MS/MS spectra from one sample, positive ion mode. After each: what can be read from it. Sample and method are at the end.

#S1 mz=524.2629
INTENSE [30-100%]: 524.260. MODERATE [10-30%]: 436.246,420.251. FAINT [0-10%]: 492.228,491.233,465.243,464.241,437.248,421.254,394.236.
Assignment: Best ion formula, uncertain: C30H38NO7+. (p = 0.69). RT = 412 s.
Fragment ions: 524.260 precursor | 464.241 C28H34NO5+ loss of C2H4O2 | 436.246 C27H34NO4+ loss of C3H4O3 | 420.251 C27H34NO3+ | 394.236 C25H32NO3+

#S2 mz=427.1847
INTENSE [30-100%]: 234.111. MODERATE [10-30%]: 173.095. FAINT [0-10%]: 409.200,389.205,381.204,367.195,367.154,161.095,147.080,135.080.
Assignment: Best ion formula, uncertain: C23H27N2O6+. (p = 0.83). RT = 421 s.
Fragment ions: 234.111 C13H16NO3+ | 173.095 C12H13O+ | 161.095 C11H13O+

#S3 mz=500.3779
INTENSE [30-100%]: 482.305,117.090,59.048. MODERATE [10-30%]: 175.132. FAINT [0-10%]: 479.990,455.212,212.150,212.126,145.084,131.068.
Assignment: Best ion formula, uncertain: C24H54NO9+. RT = 428 s

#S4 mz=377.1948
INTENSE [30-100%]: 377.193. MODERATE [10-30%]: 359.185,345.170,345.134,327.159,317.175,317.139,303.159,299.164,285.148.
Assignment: The ion is C21H29O6+. This scan alone may not settle the call. RT = 416 s

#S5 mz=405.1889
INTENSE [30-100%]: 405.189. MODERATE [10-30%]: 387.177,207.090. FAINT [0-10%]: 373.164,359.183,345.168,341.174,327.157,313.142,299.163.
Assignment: C22H29O7+; most likely C22H28O7 as [M+H]+. No structure assigned. (p = 0.87). RT = 409 s.
Fragment ions: 405.189 precursor | 387.177 C22H27O6+ loss of H2O | 359.183 C21H27O5+ loss of CH2O2 | 345.168 C20H25O5+ loss of C2H4O2 | 327.157 C20H23O4+ loss of C2H6O3

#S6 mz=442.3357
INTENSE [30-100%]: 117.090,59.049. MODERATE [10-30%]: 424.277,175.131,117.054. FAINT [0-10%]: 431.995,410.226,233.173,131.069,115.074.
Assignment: [M+NH4]+ of C21H44O8, probably PPG (7), CC(O)COC(C)COC(C)COC(C)COC(C)COC(C)COC(C)CO. Likely class: Organooxygen compounds. (p = 0.88). RT = 386 s.
Fragment ions: 233.173 C12H25O4+ | 175.131 C9H19O3+ | 131.069 C6H11O3+ | 117.090 C6H13O2+ | 117.054 C5H9O3+ | 115.074 C6H11O2+ | 59.049 C3H7O+
Structure candidates for C21H44O8 [M+NH4]+, most likely first: 88% PPG (7), CC(O)COC(C)COC(C)COC(C)COC(C)COC(C)COC(C)CO | 12% not listed

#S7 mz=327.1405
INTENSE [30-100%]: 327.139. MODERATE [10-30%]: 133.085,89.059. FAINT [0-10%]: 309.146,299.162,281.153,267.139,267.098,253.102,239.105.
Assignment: Best ion formula, uncertain: C14H24NaO7+. This scan alone may not settle the call. RT = 379 s

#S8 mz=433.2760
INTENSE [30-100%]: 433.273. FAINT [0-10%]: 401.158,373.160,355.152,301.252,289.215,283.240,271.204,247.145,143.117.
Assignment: The ion is C20H42NaO8+. This ion alone may not settle the call. RT = 410 s

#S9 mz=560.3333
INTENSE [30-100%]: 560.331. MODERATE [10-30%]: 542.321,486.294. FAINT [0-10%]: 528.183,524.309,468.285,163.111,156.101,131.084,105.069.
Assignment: Losses from the precursor: H2O to 542.321, 2 H2O to 524.309. Low-mass fragments fit 163.111 C11H15O+, 156.101 C8H14NO2+, 131.084 C10H11+. Candidate ion formulas, none certain: C33H47NNaO5+ (79% of fragment height). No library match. RT = 405 s

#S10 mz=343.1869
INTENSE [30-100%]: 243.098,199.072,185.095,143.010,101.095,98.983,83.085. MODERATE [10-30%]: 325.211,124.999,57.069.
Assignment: [M+H]+ of C14H31O7P; a weak lead is bis(2-butoxyethyl) 2-hydroxyethyl phosphate, CCCCOCCOP(=O)(OCCO)OCCOCCCC or something close to it. Likely class: Organic phosphoric acids and derivatives. (p = 0.52). RT = 436 s.
Fragment ions: 243.098 C8H20O6P+ | 199.072 C6H16O5P+ | 185.095 C13H13O+ | 143.010 C2H8O5P+ | 124.999 C2H6O4P+ | 101.095 C6H13O+ | 98.983 H4O4P+ | 83.085 C6H11+ | 57.069 C4H9+
Structure candidates for C14H31O7P [M+H]+, most likely first: 39% bis(2-butoxyethyl) 2-hydroxyethyl phosphate, CCCCOCCOP(=O)(OCCO)OCCOCCCC | 4% CCCCOCCOCCOP(=O)(O)OCCOCCCC (in silico) | 57% not listed

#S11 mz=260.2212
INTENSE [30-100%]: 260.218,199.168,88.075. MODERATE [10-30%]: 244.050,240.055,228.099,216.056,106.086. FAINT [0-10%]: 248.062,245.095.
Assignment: C14H30NO3+; most likely C14H29NO3 as [M+H]+. No structure assigned. The call may need more than this one scan. (p = 0.70). RT = 400 s.
Fragment ions: 260.218 precursor | 199.168 C12H23O2+ loss of C2H7NO | 106.086 C4H12NO2+ | 88.075 C4H10NO+
Structure candidates for C14H29NO3 [M+H]+, most likely first: 30% N,N-bis(2-hydroxyethyl)decanamide, CCCCCCCCCC(=O)N(CCO)CCO | 6% 2-(2-hydroxyethylamino)ethyl decanoate, CCCCCCCCCC(=O)OCCNCCO | 64% not listed

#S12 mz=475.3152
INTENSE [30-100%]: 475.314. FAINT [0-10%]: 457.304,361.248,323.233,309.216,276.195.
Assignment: Best ion formula, uncertain: C27H43N2O5+. (p = 0.70). RT = 380 s.
Fragment ions: 475.314 precursor | 457.304 C27H41N2O4+ loss of H2O | 309.216 C17H29N2O3+ | 276.195 C17H26NO2+
Structure candidates for C27H42N2O5 [M+H]+, most likely first: 10% COc1ccc(CCNC(=O)C(C)C2CCC3(C)CCC(NC(C)=O)C(C)C3C2O)cc1OC | 6% COC(C(=O)NC(C(=O)N(C)C(C=C(C)C(=O)O)C(C)C)C(C)(C)C)C(C)(C)c1ccccc1 | 84% not listed

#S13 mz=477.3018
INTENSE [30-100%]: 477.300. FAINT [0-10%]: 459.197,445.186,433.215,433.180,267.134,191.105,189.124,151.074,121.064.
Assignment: C22H46NaO9+; most likely C22H46O9 as [M+Na]+. No structure assigned. Likely class: Organooxygen compounds. This ion alone may not settle the call. (p = 0.84). RT = 415 s.
Fragment ions: 477.300 precursor | 191.105 C12H15O2+ | 151.074 C9H11O2+ | 121.064 C8H9O+

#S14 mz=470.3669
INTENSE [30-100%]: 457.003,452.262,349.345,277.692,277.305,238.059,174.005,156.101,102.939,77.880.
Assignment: The ion is C23H52NO8+. This scan alone may not settle the call. RT = 391 s

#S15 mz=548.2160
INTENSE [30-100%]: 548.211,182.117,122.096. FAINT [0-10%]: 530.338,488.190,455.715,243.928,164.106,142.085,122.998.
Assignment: Low-mass fragments fit 164.106 C10H14NO+, 122.096 C8H12N+. Formula: undetermined. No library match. RT = 405 s

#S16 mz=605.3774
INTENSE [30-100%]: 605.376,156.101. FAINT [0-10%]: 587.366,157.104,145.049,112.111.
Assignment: Best ion formula, uncertain: C33H53N2O8+. (p = 0.56). RT = 401 s.
Fragment ions: 605.376 precursor | 587.366 C33H51N2O7+ loss of H2O | 156.101 C8H14NO2+ | 145.049 C6H9O4+

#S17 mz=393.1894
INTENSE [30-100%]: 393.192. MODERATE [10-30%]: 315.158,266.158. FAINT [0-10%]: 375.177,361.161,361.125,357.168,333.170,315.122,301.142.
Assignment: The ion is C21H29O7+. (p = 0.96). RT = 399 s.
Fragment ions: 393.192 precursor | 375.177 C21H27O6+ loss of H2O | 361.161 C20H25O6+ loss of CH4O | 357.168 C21H25O5+ loss of 2 H2O | 301.142 C18H21O4+ loss of C3H8O3

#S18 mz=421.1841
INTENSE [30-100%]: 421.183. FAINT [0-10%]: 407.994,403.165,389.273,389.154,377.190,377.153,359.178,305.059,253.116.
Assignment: The ion is C22H29O8+. This scan alone may not settle the call. RT = 395 s

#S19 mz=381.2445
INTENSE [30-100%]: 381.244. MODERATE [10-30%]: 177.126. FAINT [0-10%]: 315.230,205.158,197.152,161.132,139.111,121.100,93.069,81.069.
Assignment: Candidate ion formulas, none certain: C22H37O3S+ (100% of fragment height). If C22H37O3S+: fragments: 315.230 C21H31O2+, 205.158 C14H21O+, 197.152 C12H21O2+, 177.126 C12H17O+, 161.132 C12H17+, 139.111 C9H15O+, 121.100 C9H13+, 93.069 C7H9+, 81.069 C6H9+. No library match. RT = 418 s

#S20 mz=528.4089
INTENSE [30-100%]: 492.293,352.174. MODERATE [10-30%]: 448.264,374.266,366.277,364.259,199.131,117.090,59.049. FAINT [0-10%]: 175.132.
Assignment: The ion is C26H58NO9+. This scan alone may not settle the call. RT = 433 s

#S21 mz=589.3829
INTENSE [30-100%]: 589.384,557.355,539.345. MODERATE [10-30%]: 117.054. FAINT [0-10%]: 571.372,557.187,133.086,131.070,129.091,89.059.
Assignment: Best ion formula, uncertain: C33H53N2O7+. (p = 0.58). RT = 423 s.
Fragment ions: 589.384 precursor | 571.372 C33H51N2O6+ loss of H2O | 557.355 C32H49N2O6+ loss of CH4O | 539.345 C32H47N2O5+ loss of CH6O2 | 131.070 C6H11O3+ | 117.054 C5H9O3+

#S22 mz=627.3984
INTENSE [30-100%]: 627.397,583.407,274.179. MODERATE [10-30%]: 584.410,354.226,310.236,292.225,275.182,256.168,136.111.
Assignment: C36H55N2O7+; most likely C36H54N2O7 as [M+H]+. No structure assigned. (p = 0.83). RT = 404 s.
Fragment ions: 627.397 precursor | 583.407 C35H55N2O5+ loss of CO2 | 354.226 C19H32NO5+ | 310.236 C18H32NO3+ | 292.225 C18H30NO2+ | 274.179 C17H24NO2+ | 256.168 C17H22NO+ | 136.111 C9H14N+

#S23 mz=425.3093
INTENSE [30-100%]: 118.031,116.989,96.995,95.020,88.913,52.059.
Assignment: Best ion formula, uncertain: C21H45O8+. This scan alone may not settle the call. RT = 386 s

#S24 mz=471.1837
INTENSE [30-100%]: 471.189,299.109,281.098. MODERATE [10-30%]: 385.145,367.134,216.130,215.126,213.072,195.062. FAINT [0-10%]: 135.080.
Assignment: Low-mass fragments fit 135.080 C9H11O+. Formula: undetermined. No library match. RT = 381 s

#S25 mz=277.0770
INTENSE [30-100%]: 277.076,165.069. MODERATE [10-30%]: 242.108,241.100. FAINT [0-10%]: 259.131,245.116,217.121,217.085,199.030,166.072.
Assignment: [M+H-H2O]+ of C19H15ClO; best candidate, uncertain: (2-Chlorophenyl)diphenylmethanol, OC(c1ccccc1)(c1ccccc1)c1ccccc1Cl. Likely class: Triphenyl compounds. (p = 0.69). RT = 408 s.
Fragment ions: 277.076 precursor | 242.108 C19H14+• | 241.100 C19H13+ loss of HCl | 199.030 C13H8Cl+ loss of C6H6 | 165.069 C13H9+
Structure candidates, most likely first: 69% (2-Chlorophenyl)diphenylmethanol, OC(c1ccccc1)(c1ccccc1)c1ccccc1Cl as [M+H-H2O]+ | 7% (4-chlorophenyl)-diphenylmethanol, OC(c1ccccc1)(c1ccccc1)c1ccc(Cl)cc1 as [M+H-H2O]+ | 7% 9-(2-chlorophenyl)-9H-fluorene, Clc1ccccc1C1c2ccccc2-c2ccccc21 as [M+H]+ | 17% not listed

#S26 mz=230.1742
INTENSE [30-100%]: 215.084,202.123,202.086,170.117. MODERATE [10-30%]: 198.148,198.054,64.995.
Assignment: Best ion formula, uncertain: C12H24NO3+. This scan alone may not settle the call. RT = 391 s

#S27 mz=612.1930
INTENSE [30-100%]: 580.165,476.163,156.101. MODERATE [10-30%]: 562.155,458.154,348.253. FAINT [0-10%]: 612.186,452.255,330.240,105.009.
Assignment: Losses from the precursor: CH4O to 580.165. Low-mass fragments fit 156.101 C8H14NO2+. Formula: undetermined. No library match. RT = 432 s

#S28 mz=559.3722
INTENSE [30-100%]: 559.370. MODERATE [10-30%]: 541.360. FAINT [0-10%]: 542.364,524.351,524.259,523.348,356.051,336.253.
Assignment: Best ion formula, uncertain: C32H51N2O6+. (p = 0.57). RT = 413 s.
Fragment ions: 559.370 precursor | 541.360 C32H49N2O5+ loss of H2O
Structure candidates for C32H50N2O6 [M+H]+, most likely first: 12% CC1CC(C)CC(C)C(O)C(C#N)=CC=CCC(C2CCCC2C(=O)N2CCOCC2)OC(=O)CC(O)C(C)C1 | 4% CC1(C)CC(C(CC(=O)O)NC(=O)CON=C2C=C3CCC4C(CCC5(C)C4CCC5(C)O)C3(C)CC2)CCO1 | 84% not listed

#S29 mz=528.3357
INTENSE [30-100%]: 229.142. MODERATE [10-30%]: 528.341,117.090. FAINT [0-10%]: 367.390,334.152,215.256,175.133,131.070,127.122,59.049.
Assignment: Best ion formula, uncertain: C24H50NO11+. This scan alone may not settle the call. (p = 0.77). RT = 424 s.
Fragment ions: 229.142 C12H21O4+ | 131.070 C6H11O3+ | 117.090 C6H13O2+ | 59.049 C3H7O+

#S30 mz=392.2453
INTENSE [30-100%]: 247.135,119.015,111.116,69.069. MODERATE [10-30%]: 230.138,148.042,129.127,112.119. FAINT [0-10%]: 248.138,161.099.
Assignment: Best ion formula, uncertain: C19H38NO5S+. (p = 0.65). RT = 427 s.
Fragment ions: 247.135 C12H23O3S+ | 230.138 C11H20NO4+ | 161.099 C8H17OS+ | 148.042 C5H10NO2S+ | 129.127 C8H17O+ | 119.015 C4H7O2S+ | 111.116 C8H15+ | 69.069 C5H9+

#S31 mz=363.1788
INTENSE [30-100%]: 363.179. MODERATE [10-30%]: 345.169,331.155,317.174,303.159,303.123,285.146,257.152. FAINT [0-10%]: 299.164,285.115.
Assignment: The ion is C20H27O6+. RT = 390 s

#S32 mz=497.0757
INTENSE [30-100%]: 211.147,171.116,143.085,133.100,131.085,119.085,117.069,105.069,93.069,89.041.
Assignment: Low-mass fragments fit 171.116 C13H15+, 143.085 C11H11+, 133.100 C10H13+, 131.085 C10H11+, 119.085 C9H11+, 117.069 C9H9+, 105.069 C8H9+, 93.069 C7H9+. Formula: undetermined. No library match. RT = 430 s

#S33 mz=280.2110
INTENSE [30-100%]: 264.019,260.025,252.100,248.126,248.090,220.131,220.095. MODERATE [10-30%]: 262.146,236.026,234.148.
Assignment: Best ion formula, uncertain: C13H30NO5+. The call may need more than this one scan. RT = 378 s

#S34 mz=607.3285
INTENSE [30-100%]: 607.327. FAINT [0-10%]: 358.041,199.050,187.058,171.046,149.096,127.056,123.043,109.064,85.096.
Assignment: C27H52NaO13+; most likely C27H52O13 as [M+Na]+. No structure assigned. This scan alone may not settle the call. (p = 0.72). RT = 398 s.
Fragment ions: 607.327 precursor | 187.058 C8H11O5+ | 149.096 C10H13O+ | 123.043 C7H7O2+ | 109.064 C7H9O+
Structure candidates for C27H52O13 [M+Na]+, most likely first: 35% C#CCOCCOCCOCCOCCOCCOCCOCCOCCOCCOCCOCCOCCO | 65% not listed

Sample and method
Source given for the study: environmental samples
Mass spectrometer: LTQ Orbitrap Elite
Study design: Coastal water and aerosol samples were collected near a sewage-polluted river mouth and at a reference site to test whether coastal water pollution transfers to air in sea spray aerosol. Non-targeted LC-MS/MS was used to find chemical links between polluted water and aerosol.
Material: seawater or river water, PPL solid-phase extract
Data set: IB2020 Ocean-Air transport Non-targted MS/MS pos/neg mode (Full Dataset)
